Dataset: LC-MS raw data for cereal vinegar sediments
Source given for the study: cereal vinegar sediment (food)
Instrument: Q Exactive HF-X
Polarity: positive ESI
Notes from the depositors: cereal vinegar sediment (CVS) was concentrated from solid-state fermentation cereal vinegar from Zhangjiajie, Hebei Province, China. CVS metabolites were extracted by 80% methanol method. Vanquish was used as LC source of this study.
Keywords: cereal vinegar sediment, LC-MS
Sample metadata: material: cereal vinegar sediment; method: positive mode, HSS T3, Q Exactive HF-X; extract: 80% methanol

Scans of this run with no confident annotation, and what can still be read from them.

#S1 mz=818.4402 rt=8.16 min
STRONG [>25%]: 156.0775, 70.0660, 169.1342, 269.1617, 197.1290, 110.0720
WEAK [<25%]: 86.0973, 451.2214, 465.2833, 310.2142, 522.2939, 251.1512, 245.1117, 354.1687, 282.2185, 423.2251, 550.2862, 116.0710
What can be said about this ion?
Small ions: 169.1342 C9H17N2O+, 156.0775 C6H10N3O2+, 116.0710 C5H10NO2+, 110.0720 C5H8N3+, 86.0973 C5H12N+, 70.0660 C4H8N+. No formula scored well. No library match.

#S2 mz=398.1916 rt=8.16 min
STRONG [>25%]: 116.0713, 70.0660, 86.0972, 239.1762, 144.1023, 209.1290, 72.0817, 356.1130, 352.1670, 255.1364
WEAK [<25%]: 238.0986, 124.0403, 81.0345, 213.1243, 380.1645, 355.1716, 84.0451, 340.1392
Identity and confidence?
Ion C18H28N3O7+, likely [M+H]+ of C18H27N3O7; structure open.
Peak assignments: 70.0660: C4H8N+; 72.0817: C4H10N+; 81.0345: C5H5O+; 84.0451: C4H6NO+; 86.0972: C5H12N+; 116.0713: C5H10NO2+; 124.0403: C6H6NO2+; 144.1023: C7H14NO2+; 209.1290: C11H17N2O2+; 213.1243: C10H17N2O3+; 239.1762: C13H23N2O2+

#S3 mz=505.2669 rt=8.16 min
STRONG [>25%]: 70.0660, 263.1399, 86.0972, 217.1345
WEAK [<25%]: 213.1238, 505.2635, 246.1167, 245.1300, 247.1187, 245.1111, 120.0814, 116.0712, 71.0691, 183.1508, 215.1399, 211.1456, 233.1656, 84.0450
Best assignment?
Small ions: 120.0814 C8H10N+, 116.0712 C5H10NO2+, 86.0972 C5H12N+, 84.0450 C4H6NO+, 70.0660 C4H8N+. Ranked ion formulas (unconfirmed): C23H42N2O8P+ (score 0.12, explains 90%). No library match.

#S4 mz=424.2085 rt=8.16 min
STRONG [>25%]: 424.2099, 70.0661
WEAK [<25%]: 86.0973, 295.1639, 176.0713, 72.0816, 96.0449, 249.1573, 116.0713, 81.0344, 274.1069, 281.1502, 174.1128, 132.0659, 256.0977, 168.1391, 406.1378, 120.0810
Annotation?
Best ion formula, uncertain: C20H30N3O7+. A better scan would help confirm this.
Peak assignments: 70.0661: C4H8N+; 72.0816: C4H10N+; 81.0344: C5H5O+; 86.0973: C5H12N+; 96.0449: C5H6NO+; 116.0713: C5H10NO2+; 120.0810: C8H10N+; 132.0659: C5H10NO3+; 168.1391: C10H18NO+; 174.1128: C8H16NO3+; 176.0713: C10H10NO2+; 274.1069: C12H18O7+•; 281.1502: C14H21N2O4+; 424.2099: precursor

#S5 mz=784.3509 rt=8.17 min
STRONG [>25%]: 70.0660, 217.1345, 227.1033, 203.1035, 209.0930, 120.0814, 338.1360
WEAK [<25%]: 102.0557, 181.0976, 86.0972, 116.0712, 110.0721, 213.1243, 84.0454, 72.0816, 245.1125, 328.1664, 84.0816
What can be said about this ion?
Small ions: 120.0814 C8H10N+, 116.0712 C5H10NO2+, 110.0721 C5H8N3+, 102.0557 C4H8NO2+, 86.0972 C5H12N+, 84.0816 C5H10N+, 72.0816 C4H10N+, 70.0660 C4H8N+. No formula scored well. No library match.

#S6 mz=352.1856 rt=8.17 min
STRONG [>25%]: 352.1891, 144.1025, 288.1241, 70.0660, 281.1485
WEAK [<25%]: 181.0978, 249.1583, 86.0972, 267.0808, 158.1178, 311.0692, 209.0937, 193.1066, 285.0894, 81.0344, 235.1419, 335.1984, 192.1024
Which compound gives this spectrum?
Small ions: 144.1025 C7H14NO2+, 86.0972 C5H12N+, 81.0344 C5H5O+, 70.0660 C4H8N+. No formula scored well. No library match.

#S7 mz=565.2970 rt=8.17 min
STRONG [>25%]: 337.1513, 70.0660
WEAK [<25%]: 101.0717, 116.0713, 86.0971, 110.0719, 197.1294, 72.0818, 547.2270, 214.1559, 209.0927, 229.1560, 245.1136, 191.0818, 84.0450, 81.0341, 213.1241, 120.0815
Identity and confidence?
Small ions: 116.0713 C5H10NO2+, 110.0719 C5H8N3+, 101.0717 C4H9N2O+, 86.0971 C5H12N+, 70.0660 C4H8N+. No formula scored well. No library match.

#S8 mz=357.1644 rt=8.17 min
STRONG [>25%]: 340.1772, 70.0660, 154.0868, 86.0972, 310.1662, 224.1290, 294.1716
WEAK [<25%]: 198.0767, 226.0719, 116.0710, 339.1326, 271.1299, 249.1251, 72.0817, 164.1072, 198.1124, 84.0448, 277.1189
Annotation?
Best ion formula, uncertain: C16H25N2O7+. A better scan would help confirm this.
Peak assignments: 70.0660: C4H8N+; 72.0817: C4H10N+; 84.0448: C4H6NO+; 86.0972: C5H12N+; 116.0710: C5H10NO2+; 154.0868: C8H12NO2+; 164.1072: C10H14NO+; 198.0767: C9H12NO4+; 198.1124: C10H16NO3+; 224.1290: C12H18NO3+; 226.0719: C10H12NO5+; 249.1251: C13H17N2O3+; 271.1299: C12H19N2O5+ loss of C4H6O2; 277.1189: C14H17N2O4+ loss of C2H8O3; 339.1326: C16H21NO7+•
